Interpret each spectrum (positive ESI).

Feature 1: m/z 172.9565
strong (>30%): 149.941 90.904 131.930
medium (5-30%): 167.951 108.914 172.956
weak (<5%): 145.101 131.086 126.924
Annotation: Likely inorganic or metal-containing ion. (p = 0.80). Retention time: 332 s.

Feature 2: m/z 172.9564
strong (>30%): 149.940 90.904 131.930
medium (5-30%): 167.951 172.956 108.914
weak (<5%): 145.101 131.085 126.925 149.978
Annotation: Likely inorganic or metal-containing ion. (p = 0.80). Retention time: 368 s.

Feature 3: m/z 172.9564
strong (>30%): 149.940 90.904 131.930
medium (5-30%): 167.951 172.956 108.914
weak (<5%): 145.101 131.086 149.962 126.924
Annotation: Likely inorganic or metal-containing ion. (p = 0.80). Retention time: 362 s.

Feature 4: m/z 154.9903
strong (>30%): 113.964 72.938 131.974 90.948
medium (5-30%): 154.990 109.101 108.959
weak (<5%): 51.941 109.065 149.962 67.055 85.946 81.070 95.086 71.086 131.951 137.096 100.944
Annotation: Likely inorganic or metal-containing ion. (p = 0.80). Retention time: 372 s.

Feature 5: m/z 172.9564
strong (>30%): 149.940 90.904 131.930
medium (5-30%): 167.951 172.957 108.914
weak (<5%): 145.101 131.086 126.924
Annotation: Likely inorganic or metal-containing ion. (p = 0.80). Retention time: 373 s.

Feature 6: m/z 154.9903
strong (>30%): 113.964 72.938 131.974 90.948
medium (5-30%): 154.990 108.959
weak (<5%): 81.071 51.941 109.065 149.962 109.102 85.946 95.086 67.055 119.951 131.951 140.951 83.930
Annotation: Likely inorganic or metal-containing ion. (p = 0.80). Retention time: 355 s.

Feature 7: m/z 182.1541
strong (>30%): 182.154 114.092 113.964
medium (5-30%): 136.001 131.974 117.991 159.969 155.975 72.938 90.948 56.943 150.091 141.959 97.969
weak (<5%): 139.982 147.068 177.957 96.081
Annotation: Losses from the precursor: C5H8 to 114.092. Ion formula C11H20NO+; adduct and structure open. Retention time: 382 s.

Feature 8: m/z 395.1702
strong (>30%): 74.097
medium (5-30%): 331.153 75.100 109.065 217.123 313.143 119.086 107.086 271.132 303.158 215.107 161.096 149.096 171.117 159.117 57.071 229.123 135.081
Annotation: Losses from the precursor: C6H12O6 to 215.107. C20H27O8+; most likely C20H26O8 as [M+H]+. No structure assigned. (p = 0.87). Retention time: 345 s.
Chance of each structure for C20H26O8 [M+H]+: Glaucarubolone, CC1=CC(=O)C(O)C2(C)C1CC1OC(=O)C(O)C3C(C)C(O)C4(O)OCC13C42 0.09; CC1COC2C1C13OC4OC(=O)CC45C(C(C)(C)C)C(O)C(OC1=O)C35C2O 0.04; CC1COC2C(O)C34C5CC(C(C)(C)C)C36CC(=O)OC6OC4(C(=O)O5)C12O 0.03; none of these 0.84

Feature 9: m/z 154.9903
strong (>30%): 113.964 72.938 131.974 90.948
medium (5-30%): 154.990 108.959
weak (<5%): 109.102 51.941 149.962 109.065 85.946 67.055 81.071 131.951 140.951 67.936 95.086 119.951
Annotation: Likely inorganic or metal-containing ion. (p = 0.80). Retention time: 390 s.

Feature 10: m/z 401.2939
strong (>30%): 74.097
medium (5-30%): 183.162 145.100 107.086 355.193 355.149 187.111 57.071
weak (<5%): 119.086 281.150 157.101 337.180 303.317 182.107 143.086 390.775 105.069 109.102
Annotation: Fragments with one fitting formula: 107.086 C8H11+, 74.097 C4H12N+. Retention time: 383 s.

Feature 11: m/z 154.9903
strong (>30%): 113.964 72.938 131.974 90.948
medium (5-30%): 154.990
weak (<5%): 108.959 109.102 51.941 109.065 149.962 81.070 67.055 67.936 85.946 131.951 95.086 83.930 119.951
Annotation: Likely inorganic or metal-containing ion. (p = 0.80). Retention time: 350 s.

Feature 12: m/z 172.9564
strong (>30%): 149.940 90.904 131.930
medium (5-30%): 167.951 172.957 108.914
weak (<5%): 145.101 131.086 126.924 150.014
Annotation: Likely inorganic or metal-containing ion. (p = 0.80). Retention time: 387 s.

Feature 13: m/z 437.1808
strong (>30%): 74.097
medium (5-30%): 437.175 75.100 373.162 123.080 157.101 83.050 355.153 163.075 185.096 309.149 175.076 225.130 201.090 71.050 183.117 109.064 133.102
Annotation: Ion formula C22H29O9+; adduct and structure open. This scan alone may not settle the call. Much of the strong signal is not assigned to this ion. Retention time: 327 s.

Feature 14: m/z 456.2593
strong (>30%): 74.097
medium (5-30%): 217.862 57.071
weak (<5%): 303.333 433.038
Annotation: Fragments with one fitting formula: 74.097 C4H12N+. Formula candidates: C23H38NO8+ 0.35. Retention time: 367 s.

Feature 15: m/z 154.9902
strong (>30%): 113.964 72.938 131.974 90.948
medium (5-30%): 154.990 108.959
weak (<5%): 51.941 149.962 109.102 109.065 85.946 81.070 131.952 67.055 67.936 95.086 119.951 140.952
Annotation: Likely inorganic or metal-containing ion. (p = 0.80). Retention time: 385 s.

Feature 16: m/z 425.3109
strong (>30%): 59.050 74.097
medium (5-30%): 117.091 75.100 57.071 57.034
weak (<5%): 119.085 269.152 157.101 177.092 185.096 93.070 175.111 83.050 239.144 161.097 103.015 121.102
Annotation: Tentatively CC(O)COCC(C)OCC(C)OCC(C)OCC(C)OCC(C)OCC(C)O or a related isomer (C21H44O8, [M+H]+). Class: Organooxygen compounds. (p = 0.52). Retention time: 376 s.
Chance of each structure for C21H44O8 [M+H]+: PPG (7), CC(O)COC(C)COC(C)COC(C)COC(C)COC(C)COC(C)CO 0.30; CC(O)COCC(C)OCC(C)OCC(C)OCC(C)OCC(C)OCC(C)O 0.04; none of these 0.66

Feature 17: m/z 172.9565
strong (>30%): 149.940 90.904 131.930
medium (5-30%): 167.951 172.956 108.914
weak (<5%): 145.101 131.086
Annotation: Likely inorganic or metal-containing ion. (p = 0.80). Retention time: 392 s.

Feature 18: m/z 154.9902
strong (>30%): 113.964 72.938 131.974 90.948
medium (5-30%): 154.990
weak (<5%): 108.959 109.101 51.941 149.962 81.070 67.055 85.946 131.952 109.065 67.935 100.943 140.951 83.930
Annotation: Likely inorganic or metal-containing ion. (p = 0.80). Retention time: 396 s.

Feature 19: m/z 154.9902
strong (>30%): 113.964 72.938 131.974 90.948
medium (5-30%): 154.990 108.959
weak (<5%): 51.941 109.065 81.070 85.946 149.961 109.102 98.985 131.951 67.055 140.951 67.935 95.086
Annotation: Likely inorganic or metal-containing ion. (p = 0.80). Retention time: 337 s.

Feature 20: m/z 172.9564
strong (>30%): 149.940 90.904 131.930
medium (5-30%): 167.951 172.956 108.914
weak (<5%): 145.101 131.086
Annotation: Likely inorganic or metal-containing ion. (p = 0.80). Retention time: 344 s.

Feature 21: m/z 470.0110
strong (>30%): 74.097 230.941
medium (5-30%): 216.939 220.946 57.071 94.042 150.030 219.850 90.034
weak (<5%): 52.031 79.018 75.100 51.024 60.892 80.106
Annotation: Fragments with one fitting formula: 150.030 C6H4N3O2+, 90.034 C6H4N+, 74.097 C4H12N+. Retention time: 397 s.

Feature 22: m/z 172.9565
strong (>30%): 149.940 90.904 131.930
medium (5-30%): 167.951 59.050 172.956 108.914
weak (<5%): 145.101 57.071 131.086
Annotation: Likely inorganic or metal-containing ion. (p = 0.80). Retention time: 355 s.

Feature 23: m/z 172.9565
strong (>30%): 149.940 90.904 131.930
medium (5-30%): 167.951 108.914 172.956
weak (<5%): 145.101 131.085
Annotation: Likely inorganic or metal-containing ion. (p = 0.80). Retention time: 338 s.

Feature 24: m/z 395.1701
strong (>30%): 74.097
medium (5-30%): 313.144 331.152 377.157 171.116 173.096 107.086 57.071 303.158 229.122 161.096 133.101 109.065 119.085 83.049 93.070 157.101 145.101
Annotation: C20H27O8+; most likely C20H26O8 as [M+H]+. No structure assigned. (p = 0.87). Retention time: 340 s.

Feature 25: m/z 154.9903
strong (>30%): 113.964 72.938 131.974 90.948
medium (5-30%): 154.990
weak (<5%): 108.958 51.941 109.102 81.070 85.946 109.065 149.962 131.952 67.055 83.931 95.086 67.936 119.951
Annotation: Likely inorganic or metal-containing ion. (p = 0.80). Retention time: 364 s.

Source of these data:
Source given for the study: environmental samples
Mass spectrometer: Q Exactive
Material: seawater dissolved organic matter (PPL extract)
Setting: shipboard incubation experiment
Method: LC-MS/MS positive mode, Q Exactive
Dataset: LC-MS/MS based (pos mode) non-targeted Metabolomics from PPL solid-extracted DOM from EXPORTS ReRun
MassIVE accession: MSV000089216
